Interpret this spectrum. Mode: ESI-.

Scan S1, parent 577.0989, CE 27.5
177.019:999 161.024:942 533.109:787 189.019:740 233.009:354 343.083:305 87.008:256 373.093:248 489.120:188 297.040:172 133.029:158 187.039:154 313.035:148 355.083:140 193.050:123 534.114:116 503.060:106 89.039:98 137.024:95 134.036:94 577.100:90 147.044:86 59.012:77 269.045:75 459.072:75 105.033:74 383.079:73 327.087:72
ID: Tentative composition C29H21O13-. (p = 0.83).
Peak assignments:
- m/z 133.029 C8H5O2-
- m/z 137.024 C7H5O3-
- m/z 147.044 C9H7O2-
- m/z 161.024 C9H5O3-
- m/z 177.019 C9H5O4-
- m/z 187.039 C11H7O3-
- m/z 193.050 C10H9O4-
- m/z 269.045 C15H9O5-
- m/z 297.040 C16H9O6-
- m/z 313.035 C16H9O7-
- m/z 327.087 C18H15O6-
- m/z 343.083 C18H15O7-
- m/z 355.083 C19H15O7-
- m/z 459.072 C25H15O9- (C4H6O4 lost)
- m/z 489.120 C27H21O9- (C2O4 lost)
- m/z 503.060 C26H15O11- (C3H6O2 lost)
- m/z 533.109 C28H21O11- (CO2 lost)
- m/z 577.100 precursor
